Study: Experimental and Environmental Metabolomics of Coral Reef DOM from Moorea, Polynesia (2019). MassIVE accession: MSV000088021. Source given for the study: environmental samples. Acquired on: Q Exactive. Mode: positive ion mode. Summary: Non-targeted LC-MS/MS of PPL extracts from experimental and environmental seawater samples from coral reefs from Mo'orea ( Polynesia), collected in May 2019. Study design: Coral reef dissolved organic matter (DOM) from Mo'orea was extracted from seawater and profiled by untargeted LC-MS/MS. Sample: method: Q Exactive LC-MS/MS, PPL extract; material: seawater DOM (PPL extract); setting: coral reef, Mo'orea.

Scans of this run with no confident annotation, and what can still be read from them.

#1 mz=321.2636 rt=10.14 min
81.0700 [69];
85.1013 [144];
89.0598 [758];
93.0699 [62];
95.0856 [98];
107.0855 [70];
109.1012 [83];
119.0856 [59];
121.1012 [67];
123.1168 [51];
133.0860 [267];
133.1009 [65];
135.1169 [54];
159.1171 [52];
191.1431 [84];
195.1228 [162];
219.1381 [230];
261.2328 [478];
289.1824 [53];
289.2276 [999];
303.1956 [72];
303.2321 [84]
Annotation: By mass alone: 133.0860 C6H13O3+, 121.1012 C9H13+, 109.1012 C8H13+, 107.0855 C8H11+, 95.0856 C7H11+, 89.0598 C4H9O2+, 85.1013 C6H13+, 81.0700 C6H9+. Possible markers: 133.0860 (polyethylene glycol unit), 89.0598 (polyethylene glycol unit). Formula: undetermined. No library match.

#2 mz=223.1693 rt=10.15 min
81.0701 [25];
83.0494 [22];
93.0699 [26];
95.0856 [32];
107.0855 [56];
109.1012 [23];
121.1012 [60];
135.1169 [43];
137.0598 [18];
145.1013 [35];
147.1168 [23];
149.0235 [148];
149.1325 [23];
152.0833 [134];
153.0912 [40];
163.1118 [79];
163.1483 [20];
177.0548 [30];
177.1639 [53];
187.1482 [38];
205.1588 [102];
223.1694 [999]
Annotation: Precursor loses H2O to 205.1588, 2 H2O to 187.1482, CH2O2 to 177.1639, C2H4O2 to 163.1483. Fragment formulas: 205.1588 C14H21O+, 177.1639 C13H21+, 163.1118 C11H15O+, 135.1169 C10H15+, 121.1012 C9H13+, 107.0855 C8H11+. C14H23O2+; most likely C14H22O2 as [M+H]+. No structure assigned.

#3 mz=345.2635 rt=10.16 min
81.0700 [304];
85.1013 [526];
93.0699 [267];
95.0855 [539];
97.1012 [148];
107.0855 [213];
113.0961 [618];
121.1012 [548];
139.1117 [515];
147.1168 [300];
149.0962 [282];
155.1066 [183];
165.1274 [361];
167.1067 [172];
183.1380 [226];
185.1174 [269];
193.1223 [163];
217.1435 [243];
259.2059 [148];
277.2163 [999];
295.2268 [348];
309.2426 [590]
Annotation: Precursor loses 2 H2O to 309.2426. Fragments: 309.2426 C19H33O3+, 277.2163 C18H29O2+, 121.1012 C9H13+, 113.0961 C7H13O+, 95.0855 C7H11+, 85.1013 C6H13+. A weak lead: FA 18:1;O3 methyl ester, C19H36O5, [M+H]+.

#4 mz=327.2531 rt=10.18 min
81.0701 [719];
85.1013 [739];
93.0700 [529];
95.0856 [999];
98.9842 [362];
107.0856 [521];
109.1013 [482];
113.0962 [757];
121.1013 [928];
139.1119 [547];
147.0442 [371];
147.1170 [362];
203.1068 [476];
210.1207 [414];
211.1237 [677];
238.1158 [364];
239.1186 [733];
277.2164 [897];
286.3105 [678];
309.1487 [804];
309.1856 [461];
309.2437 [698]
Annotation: Precursor loses H2O to 309.2437. Main product ions: 277.2164 C18H29O2+, 121.1013 C9H13+, 113.0962 C7H13O+, 95.0856 C7H11+. C19H35O4+; most likely C19H34O4 as [M+H]+. No structure assigned. Class: Fatty Acyls.

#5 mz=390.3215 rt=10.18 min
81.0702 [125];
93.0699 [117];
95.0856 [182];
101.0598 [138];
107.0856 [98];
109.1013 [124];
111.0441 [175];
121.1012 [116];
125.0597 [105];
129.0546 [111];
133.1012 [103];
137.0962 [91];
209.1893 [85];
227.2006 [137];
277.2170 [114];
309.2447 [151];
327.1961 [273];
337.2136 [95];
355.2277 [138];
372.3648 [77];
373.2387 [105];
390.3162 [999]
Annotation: By mass alone: 129.0546 C6H9O3+, 121.1012 C9H13+, 111.0441 C6H7O2+, 109.1013 C8H13+, 101.0598 C5H9O2+, 95.0856 C7H11+, 93.0699 C7H9+, 81.0702 C6H9+. Formula: undetermined. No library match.

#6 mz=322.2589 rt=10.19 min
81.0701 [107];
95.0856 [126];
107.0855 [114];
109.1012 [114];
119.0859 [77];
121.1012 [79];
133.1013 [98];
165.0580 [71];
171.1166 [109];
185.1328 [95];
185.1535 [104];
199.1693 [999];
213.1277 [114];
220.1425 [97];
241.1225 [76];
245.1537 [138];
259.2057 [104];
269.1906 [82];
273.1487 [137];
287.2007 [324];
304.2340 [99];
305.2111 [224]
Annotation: By mass alone: 121.1012 C9H13+, 119.0859 C9H11+, 109.1012 C8H13+, 107.0855 C8H11+, 95.0856 C7H11+, 81.0701 C6H9+. Formula: undetermined. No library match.

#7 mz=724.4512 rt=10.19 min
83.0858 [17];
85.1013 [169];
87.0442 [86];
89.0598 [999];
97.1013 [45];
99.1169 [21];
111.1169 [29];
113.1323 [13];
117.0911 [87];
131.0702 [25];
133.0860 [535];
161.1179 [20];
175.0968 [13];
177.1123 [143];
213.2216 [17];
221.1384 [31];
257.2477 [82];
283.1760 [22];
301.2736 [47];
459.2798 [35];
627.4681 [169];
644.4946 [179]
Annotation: Precursor loses SO3 to 644.4946. Fragments: 133.0860 C6H13O3+, 89.0598 C4H9O2+. [M+NH4]+ of C32H66O14S; a weak lead is CCCCCCCCCCCCOCCOCCOCCOCCOCCOCCOCCOCCOCCOCCOS(=O)(=O)O or something close to it. Class: Organic sulfuric acids and derivatives.
Chance of each structure for C32H66O14S [M+NH4]+: CCCCCCCCCCCCOCCOCCOCCOCCOCCOCCOCCOCCOCCOCCOS(=O)(=O)O: 0.66; something else: 0.34

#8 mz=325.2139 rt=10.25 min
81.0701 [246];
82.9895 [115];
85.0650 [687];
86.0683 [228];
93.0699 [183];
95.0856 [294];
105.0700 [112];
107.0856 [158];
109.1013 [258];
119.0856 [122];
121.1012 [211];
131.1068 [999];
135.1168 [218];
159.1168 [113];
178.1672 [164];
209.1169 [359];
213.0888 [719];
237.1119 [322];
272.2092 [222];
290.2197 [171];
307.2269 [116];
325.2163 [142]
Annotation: By mass alone: 135.1168 C10H15+, 131.1068 C7H15O2+, 121.1012 C9H13+, 109.1013 C8H13+, 95.0856 C7H11+, 93.0699 C7H9+, 85.0650 C5H9O+, 81.0701 C6H9+. Candidate ion formulas, none certain: C15H34O5P+ (68% of fragment height). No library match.

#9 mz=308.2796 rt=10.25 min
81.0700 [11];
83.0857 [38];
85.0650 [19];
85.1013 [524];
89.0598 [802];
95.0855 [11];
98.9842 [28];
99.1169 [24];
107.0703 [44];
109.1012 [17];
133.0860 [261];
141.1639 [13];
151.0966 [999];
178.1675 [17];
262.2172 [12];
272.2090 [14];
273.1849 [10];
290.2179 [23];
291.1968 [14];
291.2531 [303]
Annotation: Precursor loses NH3 to 291.2531. Assigned ions: 291.2531 C16H35O4+, 151.0966 C6H15O4+, 85.1013 C6H13+. [M+NH4]+ of C16H34O4; a weak lead is 2-[2-(2-decoxyethoxy)ethoxy]ethanol, CCCCCCCCCCOCCOCCOCCO or something close to it. Class: Organooxygen compounds.
Chance of each structure for C16H34O4 [M+NH4]+: 2-[2-(2-decoxyethoxy)ethoxy]ethanol, CCCCCCCCCCOCCOCCOCCO: 0.56; 2-[2-[2-(8-methylnonoxy)ethoxy]ethoxy]ethanol, CC(C)CCCCCCCOCCOCCOCCO: 0.11; something else: 0.33

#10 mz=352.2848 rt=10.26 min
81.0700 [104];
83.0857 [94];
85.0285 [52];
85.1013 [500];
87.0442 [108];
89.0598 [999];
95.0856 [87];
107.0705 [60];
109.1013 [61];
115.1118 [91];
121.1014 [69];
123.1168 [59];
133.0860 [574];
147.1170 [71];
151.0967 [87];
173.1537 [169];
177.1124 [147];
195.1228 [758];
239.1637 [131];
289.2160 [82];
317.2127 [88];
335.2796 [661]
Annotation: Assigned ions: 239.1637 C14H23O3+, 173.1537 C10H21O2+, 87.0442 C4H7O2+, 85.1013 C6H13+, 83.0857 C6H11+, 81.0700 C6H9+. Tentative composition C21H38NO3+.

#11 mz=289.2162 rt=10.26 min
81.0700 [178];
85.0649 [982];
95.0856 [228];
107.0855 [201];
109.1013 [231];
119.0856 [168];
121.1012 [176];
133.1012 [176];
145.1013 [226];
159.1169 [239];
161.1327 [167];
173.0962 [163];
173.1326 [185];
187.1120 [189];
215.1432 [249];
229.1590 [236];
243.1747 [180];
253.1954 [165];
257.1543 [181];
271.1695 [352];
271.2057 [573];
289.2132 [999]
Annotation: Precursor loses H2O to 271.2057, 2 H2O to 253.1954, C2H6O to 243.1747. By mass alone: 173.1326 C13H17+, 159.1169 C12H15+, 145.1013 C11H13+, 109.1013 C8H13+, 107.0855 C8H11+, 95.0856 C7H11+, 85.0649 C5H9O+, 81.0700 C6H9+. Formula: undetermined. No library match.

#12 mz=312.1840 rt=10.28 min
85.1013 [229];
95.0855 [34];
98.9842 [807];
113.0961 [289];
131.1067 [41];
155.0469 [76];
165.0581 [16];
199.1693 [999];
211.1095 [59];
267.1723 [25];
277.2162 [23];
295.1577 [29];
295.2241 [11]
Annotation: By mass alone: 113.0961 C7H13O+, 85.1013 C6H13+. Formula: undetermined. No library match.

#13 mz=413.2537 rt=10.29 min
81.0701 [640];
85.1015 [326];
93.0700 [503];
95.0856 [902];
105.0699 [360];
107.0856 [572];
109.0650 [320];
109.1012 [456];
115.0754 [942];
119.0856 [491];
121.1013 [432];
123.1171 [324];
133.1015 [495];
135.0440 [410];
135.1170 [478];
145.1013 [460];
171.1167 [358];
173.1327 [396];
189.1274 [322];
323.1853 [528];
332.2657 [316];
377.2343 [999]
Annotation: Main product ions: 323.1853 C18H27O5+, 115.0754 C6H11O2+, 107.0856 C8H11+, 95.0856 C7H11+, 93.0700 C7H9+, 81.0701 C6H9+. C22H37O7+; most likely C22H36O7 as [M+H]+. No structure assigned.

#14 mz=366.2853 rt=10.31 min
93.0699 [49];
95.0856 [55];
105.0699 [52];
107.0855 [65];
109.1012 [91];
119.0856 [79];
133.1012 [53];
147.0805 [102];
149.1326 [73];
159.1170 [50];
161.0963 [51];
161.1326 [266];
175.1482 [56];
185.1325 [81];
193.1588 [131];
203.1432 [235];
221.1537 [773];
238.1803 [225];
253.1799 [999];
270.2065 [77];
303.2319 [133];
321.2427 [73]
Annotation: Tentative composition C18H40NO6+. This scan alone may not settle the call.

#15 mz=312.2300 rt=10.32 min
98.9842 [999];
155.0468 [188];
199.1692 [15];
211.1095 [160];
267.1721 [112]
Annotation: Precursor loses C2H7N to 267.1721. Peaks explained: 267.1721 C12H28O4P+, 211.1095 C8H20O4P+, 155.0468 C4H12O4P+, 98.9842 H4O4P+. C14H35NO4P+; most likely C14H31O4P as [M+NH4]+. No structure assigned. Class: Organic phosphoric acids and derivatives.
Chance of each structure for C14H31O4P [M+NH4]+: dibutyl hexyl phosphate, CCCCCCOP(=O)(OCCCC)OCCCC: 0.11; butyl ethyl octyl phosphate, CCCCCCCCOP(=O)(OCC)OCCCC: 0.04; something else: 0.85
